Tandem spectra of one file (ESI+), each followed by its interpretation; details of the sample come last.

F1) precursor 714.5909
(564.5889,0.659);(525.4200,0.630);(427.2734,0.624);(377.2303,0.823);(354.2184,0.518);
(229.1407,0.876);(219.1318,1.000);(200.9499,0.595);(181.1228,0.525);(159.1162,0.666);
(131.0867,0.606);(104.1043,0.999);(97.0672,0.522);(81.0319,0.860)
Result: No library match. Formula: undetermined. Retention 17.9 min.

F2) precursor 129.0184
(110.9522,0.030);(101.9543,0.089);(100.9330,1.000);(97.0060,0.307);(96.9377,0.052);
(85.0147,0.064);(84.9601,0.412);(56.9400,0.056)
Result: Reads as inorganic or metal-containing ion. Estimated probability 0.80. Retention 20.3 min.

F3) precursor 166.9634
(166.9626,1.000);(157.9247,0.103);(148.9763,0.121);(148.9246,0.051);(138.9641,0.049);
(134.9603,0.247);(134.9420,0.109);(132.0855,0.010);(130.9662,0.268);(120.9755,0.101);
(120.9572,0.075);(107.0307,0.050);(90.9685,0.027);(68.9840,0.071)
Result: Reads as inorganic or metal-containing ion. This scan alone may not settle the call. Estimated probability 0.50. Retention 21.8 min.

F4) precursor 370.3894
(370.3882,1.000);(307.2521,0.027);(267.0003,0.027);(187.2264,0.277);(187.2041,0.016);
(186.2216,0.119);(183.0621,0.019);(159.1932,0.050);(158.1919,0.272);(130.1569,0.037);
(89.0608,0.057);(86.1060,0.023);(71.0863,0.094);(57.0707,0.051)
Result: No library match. Formula: undetermined. Retention 17.8 min.

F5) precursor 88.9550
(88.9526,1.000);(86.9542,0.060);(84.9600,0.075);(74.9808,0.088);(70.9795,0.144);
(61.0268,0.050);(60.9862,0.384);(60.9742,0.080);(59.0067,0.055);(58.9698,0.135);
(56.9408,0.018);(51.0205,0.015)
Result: Reads as inorganic or metal-containing ion. Estimated probability 0.80. Retention 19.5 min.

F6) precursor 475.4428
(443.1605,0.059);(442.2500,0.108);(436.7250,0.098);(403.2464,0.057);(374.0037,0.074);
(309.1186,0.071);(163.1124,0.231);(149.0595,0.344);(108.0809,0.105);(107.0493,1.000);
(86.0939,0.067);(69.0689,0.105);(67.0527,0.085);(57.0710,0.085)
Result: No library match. Formula: undetermined. Retention 18.0 min.

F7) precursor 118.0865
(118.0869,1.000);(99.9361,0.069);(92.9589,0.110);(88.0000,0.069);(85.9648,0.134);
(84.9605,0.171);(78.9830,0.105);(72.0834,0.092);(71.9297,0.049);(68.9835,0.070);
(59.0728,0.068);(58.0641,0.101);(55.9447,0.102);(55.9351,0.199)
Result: Best ion formula, uncertain: C5H12NO2+. Retention 22.8 min.

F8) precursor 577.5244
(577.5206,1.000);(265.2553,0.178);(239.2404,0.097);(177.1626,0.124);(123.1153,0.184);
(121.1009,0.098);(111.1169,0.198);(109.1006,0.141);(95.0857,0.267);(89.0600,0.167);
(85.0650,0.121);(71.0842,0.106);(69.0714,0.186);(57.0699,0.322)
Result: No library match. Candidate ion formulas, none certain: C37H69O4+ 0.24. Retention 17.4 min.

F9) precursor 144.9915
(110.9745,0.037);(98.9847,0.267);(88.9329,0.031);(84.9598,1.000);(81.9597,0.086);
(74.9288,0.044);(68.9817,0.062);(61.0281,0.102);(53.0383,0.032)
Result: Reads as inorganic or metal-containing ion. Estimated probability 0.80. Retention 22.2 min.

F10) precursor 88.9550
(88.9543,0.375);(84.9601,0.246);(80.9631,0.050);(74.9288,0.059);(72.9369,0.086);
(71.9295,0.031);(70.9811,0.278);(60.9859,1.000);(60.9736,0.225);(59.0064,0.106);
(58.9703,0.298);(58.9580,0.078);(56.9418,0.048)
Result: Reads as inorganic or metal-containing ion. Estimated probability 0.80. Retention 23.9 min.

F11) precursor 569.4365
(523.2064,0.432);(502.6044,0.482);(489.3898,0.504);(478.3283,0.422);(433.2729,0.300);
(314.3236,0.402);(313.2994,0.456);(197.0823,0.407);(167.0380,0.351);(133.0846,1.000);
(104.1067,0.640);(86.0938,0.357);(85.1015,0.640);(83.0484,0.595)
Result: Best ion formula, uncertain: C35H62KO3+. This ion alone may not settle the call. Much of the strong signal is not assigned to this ion. Retention 17.9 min.

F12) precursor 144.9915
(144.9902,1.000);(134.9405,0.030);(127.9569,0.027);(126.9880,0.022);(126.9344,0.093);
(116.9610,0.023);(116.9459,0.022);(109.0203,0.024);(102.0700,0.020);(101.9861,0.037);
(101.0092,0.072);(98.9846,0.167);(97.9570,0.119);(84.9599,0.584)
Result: Reads as inorganic or metal-containing ion. Estimated probability 0.80. Retention 22.7 min.

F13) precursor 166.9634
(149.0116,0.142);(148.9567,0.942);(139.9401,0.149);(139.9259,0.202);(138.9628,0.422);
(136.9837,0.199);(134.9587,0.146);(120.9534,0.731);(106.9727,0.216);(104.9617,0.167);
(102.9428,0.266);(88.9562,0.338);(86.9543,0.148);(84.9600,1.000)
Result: Reads as inorganic or metal-containing ion. Estimated probability 0.80. Retention 21.1 min.

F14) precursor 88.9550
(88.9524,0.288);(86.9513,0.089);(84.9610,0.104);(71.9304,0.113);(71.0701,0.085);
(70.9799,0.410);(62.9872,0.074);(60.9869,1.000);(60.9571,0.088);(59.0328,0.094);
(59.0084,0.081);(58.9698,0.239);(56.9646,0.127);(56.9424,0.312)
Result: Reads as inorganic or metal-containing ion. Estimated probability 0.80. Retention 20.7 min.

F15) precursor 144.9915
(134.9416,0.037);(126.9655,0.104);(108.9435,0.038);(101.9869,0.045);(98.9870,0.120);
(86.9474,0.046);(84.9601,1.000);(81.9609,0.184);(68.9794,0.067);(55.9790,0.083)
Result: Reads as inorganic or metal-containing ion. Estimated probability 0.80. Retention 24.2 min.

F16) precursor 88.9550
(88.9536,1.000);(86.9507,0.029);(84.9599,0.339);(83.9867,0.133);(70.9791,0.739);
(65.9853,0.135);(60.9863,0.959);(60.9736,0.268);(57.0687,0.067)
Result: Reads as inorganic or metal-containing ion. Estimated probability 0.80. Retention 25.0 min.

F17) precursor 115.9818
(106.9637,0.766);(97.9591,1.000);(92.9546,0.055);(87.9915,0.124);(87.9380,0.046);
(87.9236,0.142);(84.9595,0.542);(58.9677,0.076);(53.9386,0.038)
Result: Reads as inorganic or metal-containing ion. Estimated probability 0.80. Retention 20.2 min.

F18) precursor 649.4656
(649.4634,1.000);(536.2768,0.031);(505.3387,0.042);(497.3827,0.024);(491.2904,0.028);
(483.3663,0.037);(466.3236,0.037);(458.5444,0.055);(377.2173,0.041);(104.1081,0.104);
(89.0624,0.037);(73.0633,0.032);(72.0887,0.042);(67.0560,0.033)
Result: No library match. Formula: undetermined. Retention 17.6 min.

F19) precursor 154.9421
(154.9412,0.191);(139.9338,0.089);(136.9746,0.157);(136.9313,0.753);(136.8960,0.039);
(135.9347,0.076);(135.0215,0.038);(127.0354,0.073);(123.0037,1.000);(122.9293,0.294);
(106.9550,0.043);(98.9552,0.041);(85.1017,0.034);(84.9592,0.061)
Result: Reads as inorganic or metal-containing ion. This scan alone may not settle the call. Estimated probability 0.77. Retention 19.5 min.

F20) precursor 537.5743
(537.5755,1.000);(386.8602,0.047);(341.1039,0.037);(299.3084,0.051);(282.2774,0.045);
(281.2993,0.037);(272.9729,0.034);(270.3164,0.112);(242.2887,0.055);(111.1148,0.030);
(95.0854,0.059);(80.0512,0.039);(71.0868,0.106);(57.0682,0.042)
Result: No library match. Candidate ion formulas, none certain: C35H73N2O+ 0.15. Retention 17.4 min.

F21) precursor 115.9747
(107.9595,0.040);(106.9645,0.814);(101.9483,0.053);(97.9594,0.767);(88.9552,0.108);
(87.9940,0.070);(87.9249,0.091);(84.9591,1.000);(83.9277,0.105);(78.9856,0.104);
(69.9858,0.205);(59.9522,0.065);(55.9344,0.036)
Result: Reads as inorganic or metal-containing ion. Estimated probability 0.80. Retention 19.4 min.

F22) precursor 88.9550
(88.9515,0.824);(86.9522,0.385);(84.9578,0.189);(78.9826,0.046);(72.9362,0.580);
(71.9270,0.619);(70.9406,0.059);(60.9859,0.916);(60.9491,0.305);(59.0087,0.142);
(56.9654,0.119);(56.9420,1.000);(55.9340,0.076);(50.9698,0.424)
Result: Reads as inorganic or metal-containing ion. This scan alone may not settle the call. Estimated probability 0.78. Retention 18.6 min.

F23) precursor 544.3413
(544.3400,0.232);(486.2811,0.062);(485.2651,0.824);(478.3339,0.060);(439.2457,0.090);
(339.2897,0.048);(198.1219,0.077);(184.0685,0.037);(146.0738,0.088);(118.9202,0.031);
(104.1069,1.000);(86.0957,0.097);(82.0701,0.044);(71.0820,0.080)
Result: Ion C26H52NNaO7P+, likely [M+Na]+ of C26H52NO7P; structure open. Class: Glycerophospholipids. Estimated probability 0.80. Retention 17.8 min.
Peaks: 86.0957 = C5H12N+; 104.1069 = C5H14NO+; 478.3339 = C24H49NO6P+; 485.2651 = C23H43NaO7P+; 544.3400 = C26H52NNaO7P+ (precursor)

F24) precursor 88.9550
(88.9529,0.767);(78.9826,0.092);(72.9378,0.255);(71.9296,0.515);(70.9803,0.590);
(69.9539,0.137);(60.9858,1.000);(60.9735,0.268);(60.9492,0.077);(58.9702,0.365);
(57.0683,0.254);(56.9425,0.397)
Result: Reads as inorganic or metal-containing ion. Estimated probability 0.80. Retention 20.2 min.

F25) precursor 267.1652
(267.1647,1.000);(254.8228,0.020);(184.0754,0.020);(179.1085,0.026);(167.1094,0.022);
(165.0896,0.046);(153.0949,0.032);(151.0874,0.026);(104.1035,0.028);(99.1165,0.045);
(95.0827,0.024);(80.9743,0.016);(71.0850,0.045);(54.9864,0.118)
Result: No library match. Formula: undetermined. Retention 17.7 min.

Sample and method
Sample origin: Mus musculus
MS platform: 6545 Q-TOF LC/MS
Health: healthy
Material: bronchoalveolar lavage fluid
Latitude and longitude as deposited: 40.00 N, 83.02 W
Treatment: untreated
Extract: chloroform-methanol-water (1:3:1)
Study: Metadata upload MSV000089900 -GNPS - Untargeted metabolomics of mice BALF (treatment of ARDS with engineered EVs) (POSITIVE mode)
